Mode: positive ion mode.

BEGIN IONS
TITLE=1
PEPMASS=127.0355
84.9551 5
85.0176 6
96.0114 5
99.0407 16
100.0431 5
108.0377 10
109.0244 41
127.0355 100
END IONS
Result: Neutral losses: H2O to 109.0244, CO to 99.0407. Elutes at 16 s.

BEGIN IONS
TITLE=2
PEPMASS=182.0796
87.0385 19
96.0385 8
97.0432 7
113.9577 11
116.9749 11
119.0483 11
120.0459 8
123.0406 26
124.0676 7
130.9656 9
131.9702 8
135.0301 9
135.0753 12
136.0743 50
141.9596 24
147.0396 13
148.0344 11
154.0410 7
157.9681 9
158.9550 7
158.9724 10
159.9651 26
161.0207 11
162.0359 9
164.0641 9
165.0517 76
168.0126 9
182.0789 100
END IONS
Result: Ion formula C9H12NO3+; adduct and structure open. A better scan would help confirm this. Elutes at 20 s.

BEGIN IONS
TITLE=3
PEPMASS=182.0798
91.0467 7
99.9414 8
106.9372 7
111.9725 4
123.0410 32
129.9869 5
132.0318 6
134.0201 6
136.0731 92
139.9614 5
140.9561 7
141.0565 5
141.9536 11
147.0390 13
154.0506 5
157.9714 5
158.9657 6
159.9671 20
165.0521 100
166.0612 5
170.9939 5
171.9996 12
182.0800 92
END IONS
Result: Ion formula C9H12NO3+; adduct and structure open. A better scan would help confirm this. Elutes at 22 s.

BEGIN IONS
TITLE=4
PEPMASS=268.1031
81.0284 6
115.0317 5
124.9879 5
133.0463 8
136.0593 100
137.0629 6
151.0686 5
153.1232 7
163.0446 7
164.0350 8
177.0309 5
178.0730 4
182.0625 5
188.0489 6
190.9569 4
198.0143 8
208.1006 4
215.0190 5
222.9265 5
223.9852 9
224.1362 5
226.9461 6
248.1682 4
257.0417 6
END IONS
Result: Neutral losses: C5H8O4 to 136.0593. Elutes at 22 s.

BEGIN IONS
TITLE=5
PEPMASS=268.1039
83.0827 8
105.0299 6 C2H5N2O3+
127.0324 9
135.0238 7
136.0578 100
137.0418 6
137.0614 7
148.0828 11
157.0482 6 C7H9O4+
158.0831 9
179.0230 11
190.9876 6
207.1163 8
212.9515 9
215.9865 6
220.9779 7
221.0487 6
229.2145 6
244.9548 6
254.1057 6
258.0639 9
268.1072 46
END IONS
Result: [M+H]+ of C10H13N5O4; a weak lead is Adenosine, Nc1ncnc2c1ncn2C1OC(CO)C(O)C1O or something close to it. A better scan would help confirm this. Confidence 0.65. Elutes at 24 s.
Possible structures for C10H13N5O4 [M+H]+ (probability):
  Adenosine, Nc1ncnc2c1ncn2C1OC(CO)C(O)C1O, p=0.47
  5-[(6-aminopurin-9-yl)methyl]oxolane-2,3,4-triol, Nc1ncnc2c1ncn2CC1OC(O)C(O)C1O, p=0.03
  something else, p=0.50

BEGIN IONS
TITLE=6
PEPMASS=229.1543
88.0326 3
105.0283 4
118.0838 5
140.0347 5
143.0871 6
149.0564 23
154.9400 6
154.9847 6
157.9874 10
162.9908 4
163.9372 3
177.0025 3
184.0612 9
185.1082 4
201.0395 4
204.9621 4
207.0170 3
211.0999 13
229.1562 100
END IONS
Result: Tentative composition C11H21N2O3+. Another ion of the same compound would help confirm this. Elutes at 26 s.

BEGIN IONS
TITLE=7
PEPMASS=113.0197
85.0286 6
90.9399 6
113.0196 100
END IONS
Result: Likely inorganic or metal-containing ion. A better scan would help confirm this. Confidence 0.65. Elutes at 27 s.

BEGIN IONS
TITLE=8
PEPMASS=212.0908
105.0294 30
106.0334 6
112.0815 7
125.0543 5
126.0504 12
149.0580 100 C9H9O2+
150.0518 14
152.0892 9
160.0355 10
162.0276 8
169.1214 7
170.0262 10
177.1328 5
179.0347 6
180.0047 7
191.0350 5
200.0719 9
201.0018 6
212.0921 38 C10H14NO4+ precursor
END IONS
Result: Likely formula C10H10O4 ([M+NH4]+, ion C10H14NO4+). Confidence 0.72. Elutes at 29 s.
Possible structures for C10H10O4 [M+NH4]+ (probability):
  2-formyloxyethyl benzoate, O=COCCOC(=O)c1ccccc1 (in silico), p=0.19
  something else, p=0.81

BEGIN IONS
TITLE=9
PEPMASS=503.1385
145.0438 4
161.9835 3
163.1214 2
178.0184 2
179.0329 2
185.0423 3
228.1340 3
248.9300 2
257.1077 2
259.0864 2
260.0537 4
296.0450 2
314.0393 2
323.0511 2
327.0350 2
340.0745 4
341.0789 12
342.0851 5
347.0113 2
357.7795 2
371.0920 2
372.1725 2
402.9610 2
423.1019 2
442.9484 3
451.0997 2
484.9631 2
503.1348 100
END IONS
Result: Neutral losses: C5H8O4 to 371.0920, C12H20O10 to 179.0329. Elutes at 31 s.

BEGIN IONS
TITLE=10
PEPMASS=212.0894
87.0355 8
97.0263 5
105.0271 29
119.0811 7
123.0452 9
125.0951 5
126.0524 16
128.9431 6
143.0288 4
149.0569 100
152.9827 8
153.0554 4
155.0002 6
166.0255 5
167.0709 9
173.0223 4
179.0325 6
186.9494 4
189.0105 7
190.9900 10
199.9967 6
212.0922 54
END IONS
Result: Likely formula C10H10O4 ([M+NH4]+, ion C10H14NO4+). Some main peaks are unassigned, so the spectrum may be mixed. Elutes at 31 s.

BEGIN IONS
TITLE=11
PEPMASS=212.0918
105.0295 43
106.0369 4
126.0528 22
127.0650 4
128.9413 7
149.0582 100 C9H9O2+
150.0603 5
154.9933 4
172.9752 5
179.0328 5
188.0034 5
188.9825 6
189.0367 4
191.0213 8
195.1248 8
212.0920 99 C10H14NO4+ precursor
END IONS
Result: Tentative composition C10H14NO4+. Confidence 0.79. Elutes at 33 s.

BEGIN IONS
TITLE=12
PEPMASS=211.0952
99.0389 7
105.0307 43
106.0327 7
107.0426 9
149.0580 100 C9H9O2+
149.0957 6 C10H13O+
150.0591 5
166.0642 6
175.1477 5
186.9672 6
194.9253 7
206.9340 5
211.0935 30 C11H15O4+ precursor
END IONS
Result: Likely 2-(2-Hydroxyethoxy)ethyl benzoate, O=C(OCCOCCO)c1ccccc1 (C11H14O4, [M+H]+). A better scan would help confirm this. Confidence 0.76. Elutes at 50 s.
Possible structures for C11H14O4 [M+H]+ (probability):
  2-(2-Hydroxyethoxy)ethyl benzoate, O=C(OCCOCCO)c1ccccc1, p=0.76
  something else, p=0.24

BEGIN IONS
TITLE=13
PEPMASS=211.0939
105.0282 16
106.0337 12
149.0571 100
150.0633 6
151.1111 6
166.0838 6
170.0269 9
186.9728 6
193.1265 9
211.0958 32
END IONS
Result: Tentative composition C11H15O4+. A better scan would help confirm this. Some main peaks are unassigned, so the spectrum may be mixed. Elutes at 53 s.

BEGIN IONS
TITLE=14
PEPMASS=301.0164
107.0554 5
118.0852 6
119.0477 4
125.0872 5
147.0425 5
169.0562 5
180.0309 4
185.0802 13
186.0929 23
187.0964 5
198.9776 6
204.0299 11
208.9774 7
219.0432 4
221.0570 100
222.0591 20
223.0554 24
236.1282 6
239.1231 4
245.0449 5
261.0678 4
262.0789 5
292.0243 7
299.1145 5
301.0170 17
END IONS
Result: Neutral losses: SO3 to 221.0570. Elutes at 57 s.

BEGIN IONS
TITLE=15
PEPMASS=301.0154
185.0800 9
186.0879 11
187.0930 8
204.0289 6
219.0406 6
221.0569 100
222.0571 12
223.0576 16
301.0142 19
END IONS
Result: Neutral losses: SO3 to 221.0569. Candidate ion formulas, none certain: C10H10ClN4O3S+ (54% of fragment height). Elutes at 57 s.

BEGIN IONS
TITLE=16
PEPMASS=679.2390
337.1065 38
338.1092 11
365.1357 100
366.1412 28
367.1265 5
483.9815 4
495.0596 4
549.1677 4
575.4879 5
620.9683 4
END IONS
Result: Tentative composition C35H35N8O5S+. A better scan would help confirm this. Confidence 0.64. Elutes at 77 s.
Possible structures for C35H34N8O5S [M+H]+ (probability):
  [C-]#[N+]C(=Cc1cc2c(s1)-c1ccc(N(C)CCOC(=O)NCc3ccc(COc4nc(N)nc5nc[nH]c45)cc3)cc1C2(C)C)C(=O)OC, p=0.09
  COC(=O)C(C#N)=Cc1cc2c(s1)-c1ccc(N(C)CCOC(=O)NCc3ccc(COc4nc(N)nc5nc[nH]c45)cc3)cc1C2(C)C, p=0.04
  something else, p=0.87

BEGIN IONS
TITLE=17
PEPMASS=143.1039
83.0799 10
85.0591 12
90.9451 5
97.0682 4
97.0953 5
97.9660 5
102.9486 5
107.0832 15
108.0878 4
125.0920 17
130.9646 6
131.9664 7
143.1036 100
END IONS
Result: Tentative composition C6H16NaO2+. Another ion of the same compound would help confirm this. Elutes at 89 s.

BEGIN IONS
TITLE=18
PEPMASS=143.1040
83.0776 2
85.0583 14
97.0957 13
103.9926 2
107.0830 23
125.0918 38 C6H14NaO+
133.0297 2
143.1046 100 C6H16NaO2+ precursor
END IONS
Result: Tentative composition C6H16NaO2+. Another ion of the same compound would help confirm this. Confidence 0.83. Elutes at 89 s.

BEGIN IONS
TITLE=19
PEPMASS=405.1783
129.0186 4 C5H5O4+
149.0736 5
151.0386 6 C8H7O3+
163.0722 6 C5H11N2O4+
181.0406 5
217.0750 22 C15H9N2+
235.0822 5
236.0871 6
244.0901 4
244.9998 4
245.0702 100 C16H9N2O+
261.0664 6
263.0799 54 C16H11N2O2+
266.0591 5
279.0402 6
286.0926 4
312.9880 6
315.1115 4 C20H15N2O2+
326.1089 7
341.1817 7
349.0833 5
359.1726 37 C23H23N2O2+
END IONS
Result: Tentative composition C24H25N2O4+. A better scan would help confirm this. Confidence 0.58. Elutes at 93 s.

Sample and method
Species: Homo sapiens
Instrument: maXis
Material: skin
Clinical group: healthy
Data set: DrugMetabolism
Tags: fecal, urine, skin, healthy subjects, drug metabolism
